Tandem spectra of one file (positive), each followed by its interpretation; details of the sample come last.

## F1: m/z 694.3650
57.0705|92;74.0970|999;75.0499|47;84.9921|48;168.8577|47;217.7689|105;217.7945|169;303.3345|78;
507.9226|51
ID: Tentative formulas, best first: C32H56NO15+ (score 0.55, explains 48%). If C32H56NO15+: fragment formulas: 84.9921 C3HO3+, 57.0705 C4H9+. tR 495 s.

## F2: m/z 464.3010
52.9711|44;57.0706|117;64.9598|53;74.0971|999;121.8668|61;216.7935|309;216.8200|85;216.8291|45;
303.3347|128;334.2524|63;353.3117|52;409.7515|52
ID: Tentative composition C26H42NO6+. This scan alone may not settle the call. Confidence 0.81. tR 514 s.
Peak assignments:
  57.0706 C4H9+
  74.0971 C4H12N+

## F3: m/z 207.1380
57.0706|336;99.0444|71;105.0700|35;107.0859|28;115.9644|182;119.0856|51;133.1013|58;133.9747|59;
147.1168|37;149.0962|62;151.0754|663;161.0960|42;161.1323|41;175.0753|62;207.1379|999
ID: C13H19O2+; most likely C13H18O2 as [M+H]+. No structure assigned. Confidence 0.76. tR 515 s.
Peak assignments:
  57.0706 C4H9+ (loss of C9H10O2)
  99.0444 C5H7O2+ (loss of C8H12)
  105.0700 C8H9+ (loss of C5H10O2)
  107.0859 C8H11+ (loss of C5H8O2)
  119.0856 C9H11+ (loss of C4H8O2)
  133.1013 C10H13+ (loss of C3H6O2)
  147.1168 C11H15+ (loss of C2H4O2)
  149.0962 C10H13O+ (loss of C3H6O)
  151.0754 C9H11O2+ (loss of C4H8)
  161.0960 C11H13O+ (loss of C2H6O)
  161.1323 C12H17+ (loss of CH2O2)
  207.1379 C13H19O2+ precursor

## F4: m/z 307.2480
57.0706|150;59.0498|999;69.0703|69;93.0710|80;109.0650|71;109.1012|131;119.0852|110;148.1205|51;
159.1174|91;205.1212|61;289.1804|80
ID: C16H35O5+; most likely C16H34O5 as [M+H]+. No structure assigned. Class: Organooxygen compounds. Confidence 0.90. tR 494 s.
Peak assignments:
  57.0706 C4H9+
  59.0498 C3H7O+
  69.0703 C5H9+
  93.0710 C7H9+
  109.0650 C7H9O+ (loss of C9H26O4)
  109.1012 C8H13+ (loss of C8H22O5)
  119.0852 C9H11+ (loss of C7H24O5)
  159.1174 C12H15+ (loss of C4H20O5)
Chance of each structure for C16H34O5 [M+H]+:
  0.30 CCCCOCC(C)OCC(C)OCC(C)OCC(C)O
  0.24 3-[3-[3-(3-butoxypropoxy)propoxy]propoxy]propan-1-ol, CCCCOCCCOCCCOCCCOCCCO
  0.05 2-[2-[2-(2-butoxypropoxy)propoxy]propoxy]propan-1-ol, CCCCOC(C)COC(C)COC(C)COC(C)CO
  0.41 none of these

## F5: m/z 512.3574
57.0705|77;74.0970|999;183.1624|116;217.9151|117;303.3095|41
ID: Small ions: 74.0970 C4H12N+, 57.0705 C4H9+. Tentative formulas, best first: C28H50NO7+ (score 0.17, explains 51%); C26H51NNaO7+ (score 0.09, explains 57%). tR 504 s.

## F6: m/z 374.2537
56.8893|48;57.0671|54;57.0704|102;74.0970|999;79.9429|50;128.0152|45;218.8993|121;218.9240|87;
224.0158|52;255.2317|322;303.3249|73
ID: Tentative composition C19H36NO6+. This scan alone may not settle the call. Confidence 0.77. tR 523 s.
Peak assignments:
  57.0704 C4H9+
  74.0970 C4H12N+
  255.2317 C16H31O2+ (loss of C3H5NO4)

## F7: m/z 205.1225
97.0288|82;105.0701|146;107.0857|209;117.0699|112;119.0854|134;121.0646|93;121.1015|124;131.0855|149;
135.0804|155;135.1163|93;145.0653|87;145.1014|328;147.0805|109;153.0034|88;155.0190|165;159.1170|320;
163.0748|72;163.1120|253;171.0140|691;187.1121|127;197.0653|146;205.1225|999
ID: Ion formula C13H17O2+; adduct and structure open. Confidence 1.00. tR 488 s.
Peak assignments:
  97.0288 C5H5O2+ (loss of C8H12)
  105.0701 C8H9+ (loss of C5H8O2)
  107.0857 C8H11+ (loss of C5H6O2)
  117.0699 C9H9+ (loss of C4H8O2)
  119.0854 C9H11+ (loss of C4H6O2)
  121.0646 C8H9O+ (loss of C5H8O)
  121.1015 C9H13+ (loss of C4H4O2)
  131.0855 C10H11+ (loss of C3H6O2)
  135.0804 C9H11O+ (loss of C4H6O)
  135.1163 C10H15+ (loss of C3H2O2)
  145.0653 C10H9O+ (loss of C3H8O)
  145.1014 C11H13+ (loss of C2H4O2)
  147.0805 C10H11O+ (loss of C3H6O)
  159.1170 C12H15+ (loss of CH2O2)
  163.0748 C10H11O2+ (loss of C3H6)
  163.1120 C11H15O+ (loss of C2H2O)
  187.1121 C13H15O+ (loss of H2O)
  205.1225 C13H17O2+ precursor

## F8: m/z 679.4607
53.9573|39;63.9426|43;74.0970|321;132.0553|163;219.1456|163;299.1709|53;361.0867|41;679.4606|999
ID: Ion formula C33H68NaO12+; adduct and structure open. This ion alone may not settle the call. tR 540 s.

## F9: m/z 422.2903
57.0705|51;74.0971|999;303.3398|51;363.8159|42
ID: Tentative composition C24H40NO5+. This scan alone may not settle the call. Confidence 0.88. tR 521 s.
Peak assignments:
  57.0705 C4H9+
  74.0971 C4H12N+

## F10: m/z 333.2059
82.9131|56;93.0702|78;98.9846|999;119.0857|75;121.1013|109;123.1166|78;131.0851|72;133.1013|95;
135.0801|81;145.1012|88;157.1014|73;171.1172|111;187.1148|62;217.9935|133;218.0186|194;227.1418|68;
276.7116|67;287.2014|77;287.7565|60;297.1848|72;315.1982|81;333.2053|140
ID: Ion formula C20H29O4+; adduct and structure open. Some main peaks are unassigned, so the spectrum may be mixed. tR 530 s.

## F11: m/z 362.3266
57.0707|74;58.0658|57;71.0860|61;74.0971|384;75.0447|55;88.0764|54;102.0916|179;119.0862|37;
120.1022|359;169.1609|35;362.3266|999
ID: [M]+ of C20H44NO4; a weak lead is CCCCCCCCCCCCOCC(O)C[N+](C)(CCO)CCO or something close to it. Class: Organonitrogen compounds. Confidence 0.52. tR 465 s.
Peak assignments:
  57.0707 C4H9+
  58.0658 C3H8N+
  71.0860 C5H11+
  74.0971 C4H12N+
  75.0447 C3H7O2+
  88.0764 C4H10NO+
  102.0916 C5H12NO+
  119.0862 C9H11+
  120.1022 C5H14NO2+
  362.3266 C20H44NO4+ precursor
Chance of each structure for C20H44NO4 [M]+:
  0.52 CCCCCCCCCCCCOCC(O)C[N+](C)(CCO)CCO
  0.48 none of these

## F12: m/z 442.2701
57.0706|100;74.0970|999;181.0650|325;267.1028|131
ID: Tentative formulas, best first: C25H36N3O4+ (score 0.73, explains 63%). Top candidate: [M+H]+ of C25H35N3O4. If C25H36N3O4+: assigned ions: 267.1028 C17H15O3+, 181.0650 C13H9O+, 74.0970 C4H12N+, 57.0706 C4H9+. tR 476 s.

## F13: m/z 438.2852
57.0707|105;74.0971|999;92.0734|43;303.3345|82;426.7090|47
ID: Tentative composition C24H40NO6+. This scan alone may not settle the call. Confidence 0.78. tR 504 s.
Peak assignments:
  57.0707 C4H9+
  74.0971 C4H12N+

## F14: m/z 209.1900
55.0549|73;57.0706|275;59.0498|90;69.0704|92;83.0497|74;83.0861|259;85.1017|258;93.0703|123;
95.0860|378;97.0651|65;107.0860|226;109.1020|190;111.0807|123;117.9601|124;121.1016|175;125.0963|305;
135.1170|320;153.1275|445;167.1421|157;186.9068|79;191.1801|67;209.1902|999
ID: Ion formula C14H25O+; adduct and structure open. Confidence 1.00. tR 522 s.
Peak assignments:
  55.0549 C4H7+ (loss of C10H18O)
  57.0706 C4H9+ (loss of C10H16O)
  59.0498 C3H7O+ (loss of C11H18)
  69.0704 C5H9+ (loss of C9H16O)
  83.0497 C5H7O+ (loss of C9H18)
  83.0861 C6H11+ (loss of C8H14O)
  85.1017 C6H13+ (loss of C8H12O)
  93.0703 C7H9+ (loss of C7H16O)
  95.0860 C7H11+ (loss of C7H14O)
  97.0651 C6H9O+ (loss of C8H16)
  107.0860 C8H11+ (loss of C6H14O)
  109.1020 C8H13+ (loss of C6H12O)
  111.0807 C7H11O+ (loss of C7H14)
  121.1016 C9H13+ (loss of C5H12O)
  125.0963 C8H13O+ (loss of C6H12)
  135.1170 C10H15+ (loss of C4H10O)
  153.1275 C10H17O+ (loss of C4H8)
  191.1801 C14H23+ (loss of H2O)
  209.1902 C14H25O+ precursor
Chance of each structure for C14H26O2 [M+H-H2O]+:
  0.30 2,4,7,9-Tetramethyl-5-decyne-4,7-diol, CC(C)CC(C)(O)C#CC(C)(O)CC(C)C
  0.70 none of these

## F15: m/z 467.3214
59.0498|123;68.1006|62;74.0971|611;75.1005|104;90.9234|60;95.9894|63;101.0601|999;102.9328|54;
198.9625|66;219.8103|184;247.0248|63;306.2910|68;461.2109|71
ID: Tentative composition C23H47O9+. This ion alone may not settle the call. Confidence 0.79. tR 482 s.
Peak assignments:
  59.0498 C3H7O+
  101.0601 C5H9O2+

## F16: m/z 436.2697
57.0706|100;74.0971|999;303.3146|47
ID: Tentative composition C24H38NO6+. This scan alone may not settle the call. Confidence 0.72. tR 487 s.
Peak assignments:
  57.0706 C4H9+
  74.0971 C4H12N+

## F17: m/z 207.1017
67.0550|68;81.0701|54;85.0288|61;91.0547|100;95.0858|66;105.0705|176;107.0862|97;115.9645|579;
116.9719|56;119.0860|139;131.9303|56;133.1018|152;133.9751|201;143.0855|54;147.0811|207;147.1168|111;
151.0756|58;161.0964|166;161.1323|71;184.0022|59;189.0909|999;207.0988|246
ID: C12H15O3+; most likely C12H14O3 as [M+H]+. No structure assigned. Confidence 0.82. tR 529 s.
Peak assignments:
  67.0550 C5H7+ (loss of C7H8O3)
  81.0701 C6H9+ (loss of C6H6O3)
  85.0288 C4H5O2+ (loss of C8H10O)
  91.0547 C7H7+ (loss of C5H8O3)
  95.0858 C7H11+ (loss of C5H4O3)
  105.0705 C8H9+ (loss of C4H6O3)
  107.0862 C8H11+ (loss of C4H4O3)
  119.0860 C9H11+ (loss of C3H4O3)
  133.1018 C10H13+ (loss of C2H2O3)
  143.0855 C11H11+ (loss of CH2O2 + H2O)
  147.0811 C10H11O+ (loss of C2H4O2)
  151.0756 C9H11O2+ (loss of C3H4O)
  161.0964 C11H13O+ (loss of CH2O2)
  189.0909 C12H13O2+ (loss of H2O)

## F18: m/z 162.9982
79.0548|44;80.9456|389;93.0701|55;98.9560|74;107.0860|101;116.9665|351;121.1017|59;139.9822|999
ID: Reads as inorganic or metal-containing ion. This scan alone may not settle the call. Confidence 0.78. tR 481 s.

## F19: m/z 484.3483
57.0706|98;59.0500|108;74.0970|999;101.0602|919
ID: Ion formula C23H50NO9+; adduct and structure open. This scan alone may not settle the call. Confidence 0.96. tR 480 s.
Peak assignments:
  57.0706 C4H9+
  59.0500 C3H7O+
  101.0602 C5H9O2+

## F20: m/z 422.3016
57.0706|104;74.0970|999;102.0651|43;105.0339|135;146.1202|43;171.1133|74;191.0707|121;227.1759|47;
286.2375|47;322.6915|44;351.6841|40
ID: Tentative formulas, best first: C23H40N3O4+ (score 0.89, explains 68%). Top candidate: [M+H]+ of C23H39N3O4. If C23H40N3O4+: main product ions: 286.2375 C16H32NO3+, 227.1759 C12H23N2O2+, 191.0707 C11H11O3+, 171.1133 C8H15N2O2+, 105.0339 C7H5O+, 74.0970 C4H12N+, 57.0706 C4H9+. tR 535 s.

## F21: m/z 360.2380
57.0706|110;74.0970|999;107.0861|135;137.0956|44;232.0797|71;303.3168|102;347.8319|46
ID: Tentative composition C18H34NO6+. Confidence 0.86. tR 473 s.
Peak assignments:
  57.0706 C4H9+
  74.0970 C4H12N+
  107.0861 C8H11+
  137.0956 C9H13O+

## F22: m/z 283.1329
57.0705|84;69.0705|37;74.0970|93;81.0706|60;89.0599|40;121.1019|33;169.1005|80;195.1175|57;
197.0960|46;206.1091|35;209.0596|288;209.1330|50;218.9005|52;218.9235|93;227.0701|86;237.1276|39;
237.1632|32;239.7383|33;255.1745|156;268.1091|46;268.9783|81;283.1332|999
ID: C18H19O3+; most likely C18H18O3 as [M+H]+. No structure assigned. Confidence 0.75. tR 519 s.
Peak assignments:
  57.0705 C4H9+
  69.0705 C5H9+
  81.0706 C6H9+
  121.1019 C9H13+ (loss of C9H6O3)
  195.1175 C15H15+ (loss of C3H4O3)
  197.0960 C14H13O+ (loss of C4H6O2)
  206.1091 C16H14+•
  209.0596 C14H9O2+ (loss of C4H10O)
  209.1330 C16H17+ (loss of C2H2O3)
  227.0701 C14H11O3+ (loss of C4H8)
  237.1276 C17H17O+ (loss of CH2O2)
  268.1091 C17H16O3+•
  283.1332 C18H19O3+ precursor

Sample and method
Source given for the study: environmental samples
Acquired on: Q Exactive HF
Preparation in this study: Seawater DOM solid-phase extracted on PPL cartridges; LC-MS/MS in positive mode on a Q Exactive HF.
Sample metadata: method: LC-MS/MS positive mode, Q Exactive HF; extract: PPL solid-phase extraction; setting: incubation experiment E3; material: seawater dissolved organic matter
Title: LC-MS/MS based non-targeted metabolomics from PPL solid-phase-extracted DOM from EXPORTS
